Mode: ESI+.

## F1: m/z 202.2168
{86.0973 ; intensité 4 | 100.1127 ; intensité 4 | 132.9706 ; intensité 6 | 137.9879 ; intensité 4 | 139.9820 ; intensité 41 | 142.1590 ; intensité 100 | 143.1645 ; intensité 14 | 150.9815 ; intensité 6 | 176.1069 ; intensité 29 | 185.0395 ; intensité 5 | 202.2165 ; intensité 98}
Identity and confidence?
C12H28NO+; most likely C12H27NO as [M+H]+. No structure assigned. Observed at 186 s.
Peak assignments: m/z 142.1590 C9H20N+ (C3H8O lost); m/z 202.2165 C12H28NO+ precursor

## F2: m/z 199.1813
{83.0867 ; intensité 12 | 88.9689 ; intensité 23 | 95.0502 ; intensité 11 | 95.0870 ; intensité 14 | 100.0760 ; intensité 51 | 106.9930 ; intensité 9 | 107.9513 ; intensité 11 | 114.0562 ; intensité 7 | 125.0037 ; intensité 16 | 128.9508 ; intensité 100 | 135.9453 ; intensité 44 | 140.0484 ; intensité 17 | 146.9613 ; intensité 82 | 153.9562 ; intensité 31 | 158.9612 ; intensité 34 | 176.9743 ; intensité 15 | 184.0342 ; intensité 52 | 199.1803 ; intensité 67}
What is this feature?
By mass alone: 100.0760 C5H10NO+. No confident formula. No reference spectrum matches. Observed at 187 s.

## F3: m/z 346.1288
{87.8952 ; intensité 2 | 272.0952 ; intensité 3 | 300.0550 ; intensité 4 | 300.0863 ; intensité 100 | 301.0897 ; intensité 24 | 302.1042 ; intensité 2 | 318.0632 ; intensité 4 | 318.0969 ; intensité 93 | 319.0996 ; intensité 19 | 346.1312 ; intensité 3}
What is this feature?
C18H20NO6+; most likely C18H19NO6 as [M+H]+. No structure assigned. Observed at 188 s.

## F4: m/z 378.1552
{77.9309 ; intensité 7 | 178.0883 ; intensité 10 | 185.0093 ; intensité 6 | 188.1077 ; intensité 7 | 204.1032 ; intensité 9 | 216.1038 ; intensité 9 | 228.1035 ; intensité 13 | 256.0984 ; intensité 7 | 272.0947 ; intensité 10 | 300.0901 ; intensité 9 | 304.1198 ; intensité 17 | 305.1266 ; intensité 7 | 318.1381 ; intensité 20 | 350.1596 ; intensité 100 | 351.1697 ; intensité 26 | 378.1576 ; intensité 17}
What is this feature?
C19H24NO7+; most likely C19H23NO7 as [M+H]+. No structure assigned. Observed at 188 s.
Peak assignments: m/z 185.0093 C7H5O6+; m/z 188.1077 C12H14NO+; m/z 204.1032 C12H14NO2+; m/z 256.0984 C15H14NO3+; m/z 350.1596 C18H24NO6+ (CO lost); m/z 378.1576 C19H24NO7+ precursor

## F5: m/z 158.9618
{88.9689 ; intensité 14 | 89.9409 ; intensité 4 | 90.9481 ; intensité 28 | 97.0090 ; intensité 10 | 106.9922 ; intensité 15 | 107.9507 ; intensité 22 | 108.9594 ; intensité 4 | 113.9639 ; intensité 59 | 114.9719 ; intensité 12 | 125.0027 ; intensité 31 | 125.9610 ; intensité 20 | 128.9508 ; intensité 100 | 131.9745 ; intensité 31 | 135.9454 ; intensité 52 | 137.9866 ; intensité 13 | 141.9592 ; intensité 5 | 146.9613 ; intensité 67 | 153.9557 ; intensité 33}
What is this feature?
Likely inorganic or metal-containing ion. Observed at 189 s.

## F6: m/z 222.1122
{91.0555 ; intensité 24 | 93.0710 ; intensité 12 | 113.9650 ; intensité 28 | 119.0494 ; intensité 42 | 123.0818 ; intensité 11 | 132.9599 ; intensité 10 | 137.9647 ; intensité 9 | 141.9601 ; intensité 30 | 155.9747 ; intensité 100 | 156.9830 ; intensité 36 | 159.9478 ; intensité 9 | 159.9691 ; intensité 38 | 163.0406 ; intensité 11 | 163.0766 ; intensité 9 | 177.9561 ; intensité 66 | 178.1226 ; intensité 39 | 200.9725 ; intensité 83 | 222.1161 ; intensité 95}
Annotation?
Losses from the precursor: CO2 to 178.1226, C5H7NO3 to 93.0710. No confident formula. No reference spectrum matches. Observed at 189 s.

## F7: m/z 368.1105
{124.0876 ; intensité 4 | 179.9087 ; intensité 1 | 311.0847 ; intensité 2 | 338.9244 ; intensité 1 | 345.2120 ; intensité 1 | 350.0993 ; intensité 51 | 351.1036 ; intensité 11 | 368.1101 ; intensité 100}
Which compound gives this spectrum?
Composition C18H19NNaO6+; not identified further. Another ion of the same compound would help confirm this. Observed at 190 s.

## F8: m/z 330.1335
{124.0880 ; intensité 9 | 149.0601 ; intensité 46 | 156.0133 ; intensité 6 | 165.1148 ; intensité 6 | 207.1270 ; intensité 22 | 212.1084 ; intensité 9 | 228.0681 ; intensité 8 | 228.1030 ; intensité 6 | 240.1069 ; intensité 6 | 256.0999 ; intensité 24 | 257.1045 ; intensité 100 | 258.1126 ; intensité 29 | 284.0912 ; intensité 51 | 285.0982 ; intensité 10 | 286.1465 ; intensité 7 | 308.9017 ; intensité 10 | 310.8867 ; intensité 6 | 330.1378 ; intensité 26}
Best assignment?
C18H20NO5+; most likely C18H19NO5 as [M+H]+. No structure assigned. Observed at 190 s.
Peak assignments: m/z 149.0601 C9H9O2+; m/z 212.1084 C14H14NO+; m/z 228.1030 C14H14NO2+; m/z 257.1045 C15H15NO3+•; m/z 258.1126 C15H16NO3+ (C3H4O2 lost); m/z 330.1378 C18H20NO5+ precursor

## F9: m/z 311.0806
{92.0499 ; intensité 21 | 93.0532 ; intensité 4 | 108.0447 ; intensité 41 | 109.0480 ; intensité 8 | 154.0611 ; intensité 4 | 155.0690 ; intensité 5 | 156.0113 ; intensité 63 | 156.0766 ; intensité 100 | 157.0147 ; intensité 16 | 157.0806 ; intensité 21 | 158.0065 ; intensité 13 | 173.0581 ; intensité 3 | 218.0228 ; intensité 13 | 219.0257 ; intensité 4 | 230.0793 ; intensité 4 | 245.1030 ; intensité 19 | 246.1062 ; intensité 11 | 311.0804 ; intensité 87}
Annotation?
[M+H]+ of C12H14N4O4S, probably Sulfadimethoxine, COc1cc(NS(=O)(=O)c2ccc(N)cc2)nc(OC)n1. Class: Benzene and substituted derivatives. Observed at 192 s.
Peak assignments: m/z 92.0499 C6H6N+; m/z 108.0447 C6H6NO+; m/z 156.0113 C6H6NO2S+; m/z 156.0766 C6H10N3O2+; m/z 218.0228 C6H8N3O4S+ (C6H7N lost); m/z 245.1030 C12H13N4O2+ (H2O2S lost); m/z 311.0804 C12H15N4O4S+ precursor
Possible structures for C12H14N4O4S [M+H]+ (probability): Sulfadimethoxine, COc1cc(NS(=O)(=O)c2ccc(N)cc2)nc(OC)n1 (79%); sulphamoprine, COc1cc(OC)nc(NS(=O)(=O)c2ccc(N)cc2)n1 (9%); Sulfadoxine, COc1ncnc(NS(=O)(=O)c2ccc(N)cc2)c1OC (5%); none of these (7%)

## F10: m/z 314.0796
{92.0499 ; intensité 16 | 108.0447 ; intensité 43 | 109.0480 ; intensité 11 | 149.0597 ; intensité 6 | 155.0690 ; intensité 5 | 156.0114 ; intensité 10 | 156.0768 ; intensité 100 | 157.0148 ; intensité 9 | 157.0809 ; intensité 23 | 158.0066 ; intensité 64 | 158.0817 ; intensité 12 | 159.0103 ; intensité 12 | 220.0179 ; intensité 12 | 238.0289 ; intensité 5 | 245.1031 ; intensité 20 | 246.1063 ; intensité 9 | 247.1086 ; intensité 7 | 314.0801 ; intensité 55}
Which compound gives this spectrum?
By mass alone: 156.0768 C6H10N3O2+, 108.0447 C6H6NO+, 92.0499 C6H6N+. No confident formula. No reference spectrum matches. Observed at 193 s.

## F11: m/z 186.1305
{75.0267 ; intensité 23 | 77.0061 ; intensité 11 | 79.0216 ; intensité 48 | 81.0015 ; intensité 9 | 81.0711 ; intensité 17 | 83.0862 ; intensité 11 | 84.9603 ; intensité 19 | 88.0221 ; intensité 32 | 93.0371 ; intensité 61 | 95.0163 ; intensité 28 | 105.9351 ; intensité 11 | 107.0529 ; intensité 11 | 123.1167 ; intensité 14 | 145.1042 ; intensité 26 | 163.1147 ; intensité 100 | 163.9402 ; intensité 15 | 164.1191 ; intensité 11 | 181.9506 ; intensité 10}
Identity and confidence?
Tentative composition C10H20NS+. Much of the strong signal is not assigned to this ion. Observed at 195 s.

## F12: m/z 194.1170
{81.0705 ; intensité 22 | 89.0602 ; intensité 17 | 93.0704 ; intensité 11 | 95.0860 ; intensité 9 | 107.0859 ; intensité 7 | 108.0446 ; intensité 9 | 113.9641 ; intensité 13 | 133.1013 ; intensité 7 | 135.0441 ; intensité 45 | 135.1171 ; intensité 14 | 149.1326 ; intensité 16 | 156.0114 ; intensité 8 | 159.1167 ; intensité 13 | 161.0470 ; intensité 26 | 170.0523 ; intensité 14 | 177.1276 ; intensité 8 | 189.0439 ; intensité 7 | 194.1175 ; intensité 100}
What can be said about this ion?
Composition C11H16NO2+; not identified further. This scan alone may not settle the call. Observed at 195 s.
Peak assignments: m/z 81.0705 C6H9+; m/z 93.0704 C7H9+; m/z 95.0860 C7H11+ (C4H5NO2 lost); m/z 107.0859 C8H11+ (C3H5NO2 lost); m/z 108.0446 C6H6NO+ (C5H10O lost); m/z 133.1013 C10H13+ (CH3NO2 lost); m/z 135.0441 C8H7O2+ (C3H9N lost); m/z 135.1171 C10H15+ (CHNO2 lost); m/z 194.1175 C11H16NO2+ precursor

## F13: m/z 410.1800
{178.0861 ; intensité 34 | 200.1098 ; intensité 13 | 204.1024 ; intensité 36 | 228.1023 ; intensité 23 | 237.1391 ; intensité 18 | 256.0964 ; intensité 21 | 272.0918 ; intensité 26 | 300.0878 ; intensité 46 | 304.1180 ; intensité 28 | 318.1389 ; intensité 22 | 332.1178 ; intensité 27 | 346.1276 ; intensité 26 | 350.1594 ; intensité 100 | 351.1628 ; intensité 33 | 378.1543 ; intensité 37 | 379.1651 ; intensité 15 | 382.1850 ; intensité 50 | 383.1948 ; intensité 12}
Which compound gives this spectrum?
Losses from the precursor: CO to 382.1850, CH4O to 378.1543, C2H4O2 to 350.1594. No confident formula. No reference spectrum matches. Observed at 196 s.

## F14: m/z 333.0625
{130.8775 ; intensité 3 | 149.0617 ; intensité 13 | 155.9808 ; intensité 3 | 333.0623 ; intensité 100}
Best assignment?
[M+Na]+ of C12H14N4O4S, probably Sulfadimethoxine, COc1cc(NS(=O)(=O)c2ccc(N)cc2)nc(OC)n1. Class: Benzene and substituted derivatives. Another ion of the same compound would help confirm this. Observed at 198 s.

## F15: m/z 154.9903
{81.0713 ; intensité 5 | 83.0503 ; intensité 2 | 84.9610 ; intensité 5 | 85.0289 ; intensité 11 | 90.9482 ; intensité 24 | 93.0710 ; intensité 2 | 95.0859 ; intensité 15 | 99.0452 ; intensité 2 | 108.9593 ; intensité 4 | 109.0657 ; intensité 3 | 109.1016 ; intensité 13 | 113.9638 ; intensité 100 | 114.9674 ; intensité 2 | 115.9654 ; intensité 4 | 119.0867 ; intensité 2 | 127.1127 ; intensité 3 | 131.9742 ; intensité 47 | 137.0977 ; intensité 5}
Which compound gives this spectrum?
Probably not a sample metabolite as such: iron adduct ion, FeC4H7N2O+. Observed at 204 s.

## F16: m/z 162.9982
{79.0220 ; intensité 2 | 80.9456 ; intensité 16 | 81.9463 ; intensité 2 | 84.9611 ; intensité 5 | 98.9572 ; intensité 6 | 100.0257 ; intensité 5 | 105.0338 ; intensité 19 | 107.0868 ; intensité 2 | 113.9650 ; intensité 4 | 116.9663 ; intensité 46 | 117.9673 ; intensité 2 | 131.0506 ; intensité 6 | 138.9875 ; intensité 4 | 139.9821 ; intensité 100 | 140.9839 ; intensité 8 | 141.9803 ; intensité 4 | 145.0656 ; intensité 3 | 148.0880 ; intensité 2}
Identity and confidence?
Likely inorganic or metal-containing ion. Observed at 205 s.

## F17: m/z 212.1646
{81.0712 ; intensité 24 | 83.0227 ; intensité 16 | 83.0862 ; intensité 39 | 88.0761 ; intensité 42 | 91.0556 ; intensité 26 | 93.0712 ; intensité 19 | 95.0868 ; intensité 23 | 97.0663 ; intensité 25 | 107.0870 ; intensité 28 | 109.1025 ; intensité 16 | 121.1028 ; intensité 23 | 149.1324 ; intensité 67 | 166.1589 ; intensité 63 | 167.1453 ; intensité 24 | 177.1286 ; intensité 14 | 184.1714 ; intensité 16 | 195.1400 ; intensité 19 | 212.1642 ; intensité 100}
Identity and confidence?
Composition C12H22NO2+; not identified further. This scan alone may not settle the call. Observed at 205 s.

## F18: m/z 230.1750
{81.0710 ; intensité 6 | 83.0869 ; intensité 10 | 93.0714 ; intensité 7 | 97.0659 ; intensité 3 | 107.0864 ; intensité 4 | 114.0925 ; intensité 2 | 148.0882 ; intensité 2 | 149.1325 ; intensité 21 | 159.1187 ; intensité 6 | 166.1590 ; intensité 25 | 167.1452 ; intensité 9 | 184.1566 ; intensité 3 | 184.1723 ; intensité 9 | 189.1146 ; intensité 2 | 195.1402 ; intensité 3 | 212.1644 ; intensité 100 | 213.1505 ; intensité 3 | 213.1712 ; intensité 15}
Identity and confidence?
Composition C12H24NO3+; not identified further. This scan alone may not settle the call. Observed at 205 s.
Peak assignments: m/z 81.0710 C6H9+; m/z 149.1325 C11H17+ (CH7NO3 lost); m/z 166.1590 C11H20N+ (CH2O2 + H2O lost); m/z 212.1644 C12H22NO2+ (H2O lost)

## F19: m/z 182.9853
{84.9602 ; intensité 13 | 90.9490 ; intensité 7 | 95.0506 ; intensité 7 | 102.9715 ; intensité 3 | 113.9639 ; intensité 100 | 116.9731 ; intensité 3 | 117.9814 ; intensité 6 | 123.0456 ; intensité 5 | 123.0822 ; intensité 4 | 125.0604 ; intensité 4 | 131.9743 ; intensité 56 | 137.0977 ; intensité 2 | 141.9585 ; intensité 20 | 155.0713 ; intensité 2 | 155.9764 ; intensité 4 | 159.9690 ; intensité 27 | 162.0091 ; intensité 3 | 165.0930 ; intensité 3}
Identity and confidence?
Likely inorganic or metal-containing ion. Observed at 207 s.

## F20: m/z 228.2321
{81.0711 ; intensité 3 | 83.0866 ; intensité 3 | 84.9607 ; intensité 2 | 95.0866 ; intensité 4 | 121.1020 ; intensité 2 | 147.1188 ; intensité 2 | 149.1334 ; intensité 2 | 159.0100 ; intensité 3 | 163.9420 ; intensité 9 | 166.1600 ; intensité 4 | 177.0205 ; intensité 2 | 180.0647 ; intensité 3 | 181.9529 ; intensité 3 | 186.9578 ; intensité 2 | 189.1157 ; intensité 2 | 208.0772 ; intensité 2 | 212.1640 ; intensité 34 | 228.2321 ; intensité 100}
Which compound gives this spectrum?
Tentative composition C14H30NO+. This scan alone may not settle the call. Observed at 207 s.

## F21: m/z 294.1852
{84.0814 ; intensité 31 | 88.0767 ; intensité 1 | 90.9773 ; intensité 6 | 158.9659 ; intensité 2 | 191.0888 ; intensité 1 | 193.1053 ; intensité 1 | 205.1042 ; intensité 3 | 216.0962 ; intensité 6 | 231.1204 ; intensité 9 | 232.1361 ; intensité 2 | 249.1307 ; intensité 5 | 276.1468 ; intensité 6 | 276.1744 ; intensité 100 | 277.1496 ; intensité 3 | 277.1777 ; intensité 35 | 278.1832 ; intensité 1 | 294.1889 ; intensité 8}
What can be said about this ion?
C20H24NO+; most likely C20H23NO as [M+H]+. No structure assigned. This scan alone may not settle the call. Observed at 208 s.
Peak assignments: m/z 84.0814 C5H10N+; m/z 276.1744 C20H22N+ (H2O lost); m/z 294.1889 C20H24NO+ precursor
Possible structures for C20H23NO [M+H]+ (probability): E-10-Hydroxyamitriptyline, CN(C)CCC=C1c2ccccc2CC(O)c2ccccc21 (30%); CN(C)CCCC1(O)c2ccccc2C=Cc2ccccc21 (20%); CN(C)CC(O)C=C1c2ccccc2CCc2ccccc21 (15%); CN(C)CCCC1(O)C=c2ccccc2=Cc2ccccc21 (11%); none of these (24%)

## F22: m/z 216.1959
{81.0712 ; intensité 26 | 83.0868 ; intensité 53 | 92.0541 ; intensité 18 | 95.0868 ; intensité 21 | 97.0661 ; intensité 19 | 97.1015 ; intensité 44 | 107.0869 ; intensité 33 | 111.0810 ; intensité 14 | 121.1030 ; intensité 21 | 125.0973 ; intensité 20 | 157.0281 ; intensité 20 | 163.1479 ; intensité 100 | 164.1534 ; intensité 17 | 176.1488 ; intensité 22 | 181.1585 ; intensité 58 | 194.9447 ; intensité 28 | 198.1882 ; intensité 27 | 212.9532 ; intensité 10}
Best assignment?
Composition C12H26NO2+; not identified further. This scan alone may not settle the call. Observed at 208 s.

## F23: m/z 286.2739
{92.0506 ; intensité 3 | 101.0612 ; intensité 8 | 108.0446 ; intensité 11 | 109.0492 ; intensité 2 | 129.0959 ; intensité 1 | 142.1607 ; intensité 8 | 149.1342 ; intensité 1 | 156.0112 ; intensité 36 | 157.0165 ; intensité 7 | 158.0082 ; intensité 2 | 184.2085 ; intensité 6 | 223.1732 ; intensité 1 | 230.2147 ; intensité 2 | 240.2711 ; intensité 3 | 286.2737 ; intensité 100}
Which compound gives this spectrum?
Tentative composition C17H36NO2+. Observed at 209 s.

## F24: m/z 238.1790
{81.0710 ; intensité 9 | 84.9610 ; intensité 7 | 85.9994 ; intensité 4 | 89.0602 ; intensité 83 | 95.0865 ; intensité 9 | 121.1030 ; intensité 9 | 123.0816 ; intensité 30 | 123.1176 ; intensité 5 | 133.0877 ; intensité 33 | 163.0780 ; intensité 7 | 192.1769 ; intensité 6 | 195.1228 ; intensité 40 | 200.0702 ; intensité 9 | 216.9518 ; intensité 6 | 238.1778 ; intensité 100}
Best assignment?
By mass alone: 123.1176 C9H15+, 89.0602 C4H9O2+. Often a marker: 89.0602 (polyethylene glycol unit); isomers are possible. No confident formula. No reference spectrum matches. Observed at 209 s.

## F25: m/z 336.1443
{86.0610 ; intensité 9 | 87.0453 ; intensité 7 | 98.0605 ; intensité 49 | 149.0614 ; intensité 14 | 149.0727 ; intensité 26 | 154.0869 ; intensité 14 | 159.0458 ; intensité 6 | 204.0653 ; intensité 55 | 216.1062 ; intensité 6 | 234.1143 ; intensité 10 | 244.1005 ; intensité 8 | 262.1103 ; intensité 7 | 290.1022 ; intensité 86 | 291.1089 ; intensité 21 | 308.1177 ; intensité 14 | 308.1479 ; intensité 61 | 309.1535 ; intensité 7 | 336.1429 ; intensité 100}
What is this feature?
Losses from the precursor: C2H6O to 290.1022. By mass alone: 154.0869 C8H12NO2+, 98.0605 C5H8NO+. No confident formula. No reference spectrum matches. Observed at 212 s.

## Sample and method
Mass spectrometer: Orbitrap (Q-Exactive)
Study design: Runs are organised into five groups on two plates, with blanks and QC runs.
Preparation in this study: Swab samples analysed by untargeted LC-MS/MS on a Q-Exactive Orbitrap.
Run type: pooled QC
